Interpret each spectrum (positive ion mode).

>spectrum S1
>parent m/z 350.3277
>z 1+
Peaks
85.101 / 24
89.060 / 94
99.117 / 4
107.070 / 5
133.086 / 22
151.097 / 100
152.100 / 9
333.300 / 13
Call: [M+NH4]+ of C19H40O4; a weak lead is 2-[2-(2-tridecoxyethoxy)ethoxy]ethanol, CCCCCCCCCCCCCOCCOCCOCCO or something close to it. Class: Organooxygen compounds. (p = 0.56). Retention time: 5.5 min.
Annotated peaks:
- 85.101: C6H13+
- 99.117: C7H15+
- 107.070: C4H11O3+
- 151.097: C6H15O4+
- 333.300: C19H41O4+
Candidates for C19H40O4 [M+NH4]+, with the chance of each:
- 2-[2-(2-tridecoxyethoxy)ethoxy]ethanol, CCCCCCCCCCCCCOCCOCCOCCO (56%)
- 2-[2-[2-(11-methyldodecoxy)ethoxy]ethoxy]ethanol, CC(C)CCCCCCCCCCOCCOCCOCCO (7%)
- none of these (37%)

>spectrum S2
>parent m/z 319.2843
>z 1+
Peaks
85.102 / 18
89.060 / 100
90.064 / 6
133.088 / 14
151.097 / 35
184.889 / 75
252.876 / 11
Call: [M+H]+ of C18H38O4; a weak lead is Triethylene Glycol Monododecyl Ether, CCCCCCCCCCCCOCCOCCOCCO or something close to it. (p = 0.70). Retention time: 5.5 min.
Annotated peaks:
- 85.102: C6H13+
- 151.097: C6H15O4+
Candidates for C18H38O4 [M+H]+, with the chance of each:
- Triethylene Glycol Monododecyl Ether, CCCCCCCCCCCCOCCOCCOCCO (70%)
- none of these (30%)

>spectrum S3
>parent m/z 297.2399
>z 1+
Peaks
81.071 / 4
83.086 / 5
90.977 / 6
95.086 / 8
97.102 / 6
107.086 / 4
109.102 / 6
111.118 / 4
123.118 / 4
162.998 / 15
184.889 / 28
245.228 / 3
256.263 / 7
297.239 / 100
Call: Unknown. Retention time: 5.5 min.

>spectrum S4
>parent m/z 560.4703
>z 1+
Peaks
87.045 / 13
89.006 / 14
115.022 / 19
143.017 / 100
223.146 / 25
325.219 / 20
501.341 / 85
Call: Ion formula probably C32H66NO4S+. A better scan would help confirm this. (p = 0.71). Retention time: 5.6 min.
Annotated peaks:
- 87.045: C4H7O2+
- 89.006: C3H5OS+
- 115.022: C5H7OS+
- 143.017: C6H7O2S+
Candidates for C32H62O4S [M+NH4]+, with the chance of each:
- tridecyl 3-(3-oxo-3-tridecoxypropyl)sulfanylpropanoate, CCCCCCCCCCCCCOC(=O)CCSCCC(=O)OCCCCCCCCCCCCC (29%)
- none of these (71%)

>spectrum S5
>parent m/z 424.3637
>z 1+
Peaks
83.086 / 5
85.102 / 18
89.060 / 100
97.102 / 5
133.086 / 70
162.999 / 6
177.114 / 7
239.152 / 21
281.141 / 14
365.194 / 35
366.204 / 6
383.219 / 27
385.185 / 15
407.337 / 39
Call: [M+NH4]+ of C22H46O6; a weak lead is Laureth-5, CCCCCCCCCCCCOCCOCCOCCOCCOCCO or something close to it. Class: Organooxygen compounds. A better scan would help confirm this. (p = 0.62). Retention time: 5.5 min.
Annotated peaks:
- 83.086: C6H11+
- 85.102: C6H13+
- 97.102: C7H13+
- 407.337: C22H47O6+
Candidates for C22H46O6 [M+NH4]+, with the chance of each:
- Laureth-5, CCCCCCCCCCCCOCCOCCOCCOCCOCCO (62%)
- none of these (38%)

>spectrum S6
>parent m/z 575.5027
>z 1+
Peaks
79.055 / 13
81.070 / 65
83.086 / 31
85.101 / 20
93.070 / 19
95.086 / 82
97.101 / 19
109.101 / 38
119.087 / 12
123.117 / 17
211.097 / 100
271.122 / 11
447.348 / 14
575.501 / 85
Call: Ranked ion formulas (unconfirmed): C37H67O4+ 0.74. The first would be C37H66O4 as [M+H]+. Assuming C37H67O4+: assigned ions: 447.348 C28H47O4+, 211.097 C11H15O4+, 123.117 C9H15+, 109.101 C8H13+, 97.101 C7H13+, 95.086 C7H11+, 93.070 C7H9+, 85.101 C6H13+, 83.086 C6H11+, 81.070 C6H9+, 79.055 C6H7+. Retention time: 5.6 min.

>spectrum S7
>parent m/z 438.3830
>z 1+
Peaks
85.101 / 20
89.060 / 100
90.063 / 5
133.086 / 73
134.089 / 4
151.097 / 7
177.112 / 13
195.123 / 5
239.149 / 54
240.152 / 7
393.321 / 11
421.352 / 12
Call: Not annotated. Retention time: 5.5 min.

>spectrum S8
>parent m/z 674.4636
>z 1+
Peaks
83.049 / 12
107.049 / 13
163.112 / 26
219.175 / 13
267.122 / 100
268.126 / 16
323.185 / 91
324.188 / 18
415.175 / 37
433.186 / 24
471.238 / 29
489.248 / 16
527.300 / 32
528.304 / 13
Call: Likely CC(C)(C)c1cc(CCC(=O)OCC(CO)(CO)COC(=O)CCc2cc(C(C)(C)C)c(O)c(C(C)(C)C)c2)cc(C(C)(C)C)c1O (C39H60O8, [M+NH4]+). (p = 0.76). Retention time: 5.6 min.
Annotated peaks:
- 83.049: C5H7O+
- 107.049: C7H7O+ hydroxybenzyl
- 163.112: C11H15O+
- 219.175: C15H23O+ (*Cc1cc(C(C)(C)C)c(O)c(C(C)(C)C)c1)
- 267.122: C14H19O5+
- 323.185: C18H27O5+
- 433.186: C23H29O8+
- 489.248: C27H37O8+
Candidates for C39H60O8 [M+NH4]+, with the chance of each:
- CC(C)(C)c1cc(CCC(=O)OCC(CO)(CO)COC(=O)CCc2cc(C(C)(C)C)c(O)c(C(C)(C)C)c2)cc(C(C)(C)C)c1O (76%)
- none of these (24%)

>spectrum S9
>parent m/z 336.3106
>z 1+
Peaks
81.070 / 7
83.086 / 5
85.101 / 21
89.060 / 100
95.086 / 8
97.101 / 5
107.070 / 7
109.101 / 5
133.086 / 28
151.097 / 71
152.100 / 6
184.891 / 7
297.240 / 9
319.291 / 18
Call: [M+NH4]+ of C18H38O4; probably Triethylene Glycol Monododecyl Ether, CCCCCCCCCCCCOCCOCCOCCO or a near isomer. (p = 0.71). Retention time: 5.5 min.
Annotated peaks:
- 81.070: C6H9+
- 83.086: C6H11+
- 85.101: C6H13+
- 95.086: C7H11+
- 97.101: C7H13+
- 107.070: C4H11O3+
- 109.101: C8H13+
- 151.097: C6H15O4+
Candidates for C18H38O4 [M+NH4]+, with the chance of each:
- Triethylene Glycol Monododecyl Ether, CCCCCCCCCCCCOCCOCCOCCO (71%)
- 2-[2-[2-(10-methylundecoxy)ethoxy]ethoxy]ethanol, CC(C)CCCCCCCCCOCCOCCOCCO (6%)
- 2-[2-[2-(3-methylundecoxy)ethoxy]ethoxy]ethanol, CCCCCCCCC(C)CCOCCOCCOCCO (5%)
- 2-[2-[2-(9-methylundecoxy)ethoxy]ethoxy]ethanol, CCC(C)CCCCCCCCOCCOCCOCCO (4%)
- 2-[2-[2-(5-methylundecoxy)ethoxy]ethoxy]ethanol, CCCCCCC(C)CCCCOCCOCCOCCO (3%)
- none of these (11%)

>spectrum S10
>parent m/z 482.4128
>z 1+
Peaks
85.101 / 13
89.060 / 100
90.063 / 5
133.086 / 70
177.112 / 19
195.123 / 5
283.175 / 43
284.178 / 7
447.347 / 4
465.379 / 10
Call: No confident match or formula. Retention time: 5.6 min.

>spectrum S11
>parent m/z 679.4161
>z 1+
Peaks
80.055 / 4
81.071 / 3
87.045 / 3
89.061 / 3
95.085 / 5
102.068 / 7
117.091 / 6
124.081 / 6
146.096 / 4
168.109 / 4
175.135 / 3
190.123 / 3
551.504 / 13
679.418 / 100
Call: Ion formula probably C39H60NaO8+. Another ion of the same compound would help confirm this. Retention time: 5.6 min.

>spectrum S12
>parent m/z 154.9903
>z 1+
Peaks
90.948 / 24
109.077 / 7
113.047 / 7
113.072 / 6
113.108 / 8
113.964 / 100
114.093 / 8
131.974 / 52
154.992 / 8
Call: Reads as iron adduct ion (FeC4H7N2O+). (p = 0.96). Retention time: 5.6 min.

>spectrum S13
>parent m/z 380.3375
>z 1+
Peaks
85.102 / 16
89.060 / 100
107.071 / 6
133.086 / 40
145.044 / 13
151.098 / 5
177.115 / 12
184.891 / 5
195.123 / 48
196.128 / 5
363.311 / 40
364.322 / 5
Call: [M+NH4]+ of C20H42O5; probably 3,6,9,12-Tetraoxatetracosan-1-ol, CCCCCCCCCCCCOCCOCCOCCOCCO or a near isomer. Class: Organooxygen compounds. (p = 0.81). Retention time: 5.5 min.
Annotated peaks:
- 85.102: C6H13+
- 107.071: C4H11O3+
- 195.123: C8H19O5+
- 363.311: C20H43O5+
Candidates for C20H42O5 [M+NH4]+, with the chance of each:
- 3,6,9,12-Tetraoxatetracosan-1-ol, CCCCCCCCCCCCOCCOCCOCCOCCO (81%)
- 2-[2-[2-[2-(3-methylundecoxy)ethoxy]ethoxy]ethoxy]ethanol, CCCCCCCCC(C)CCOCCOCCOCCOCCO (6%)
- none of these (13%)

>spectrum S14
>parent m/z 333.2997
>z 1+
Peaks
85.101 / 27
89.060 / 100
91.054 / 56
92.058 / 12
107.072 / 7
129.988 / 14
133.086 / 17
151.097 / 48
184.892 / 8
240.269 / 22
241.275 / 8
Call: [M+H]+ of C19H40O4; a weak lead is 2-[2-(2-tridecoxyethoxy)ethoxy]ethanol, CCCCCCCCCCCCCOCCOCCOCCO or something close to it. (p = 0.61). Retention time: 5.6 min.
Annotated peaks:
- 85.101: C6H13+
- 91.054: C7H7+
- 151.097: C6H15O4+
Candidates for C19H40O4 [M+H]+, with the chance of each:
- 2-[2-(2-tridecoxyethoxy)ethoxy]ethanol, CCCCCCCCCCCCCOCCOCCOCCO (61%)
- 2-[2-[2-(11-methyldodecoxy)ethoxy]ethoxy]ethanol, CC(C)CCCCCCCCCCOCCOCCOCCO (4%)
- none of these (35%)

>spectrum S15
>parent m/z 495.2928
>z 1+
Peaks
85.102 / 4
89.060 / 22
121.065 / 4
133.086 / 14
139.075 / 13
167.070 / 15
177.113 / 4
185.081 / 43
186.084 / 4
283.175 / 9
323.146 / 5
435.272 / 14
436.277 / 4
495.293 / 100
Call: Ion formula probably C25H44NaO8+. A better scan would help confirm this. (p = 0.72). Retention time: 5.6 min.
Annotated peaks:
- 85.102: C6H13+
- 89.060: C4H9O2+
- 121.065: C8H9O+
- 133.086: C6H13O3+
- 139.075: C8H11O2+
- 167.070: C9H11O3+
- 177.113: C8H17O4+
- 185.081: C9H13O4+
- 283.175: C12H27O7+
- 323.146: C15H24NaO6+
- 435.272: C23H40NaO6+
- 495.293: C25H44NaO8+ (precursor)

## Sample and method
Species: Zea mays
Instrument: Q-Exactive
Preparation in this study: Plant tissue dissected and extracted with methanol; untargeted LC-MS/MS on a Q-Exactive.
Sample: extract: methanol; treatment: untreated control; material: corn plant tissue
Dataset: Corn-Bacillus Interaction V
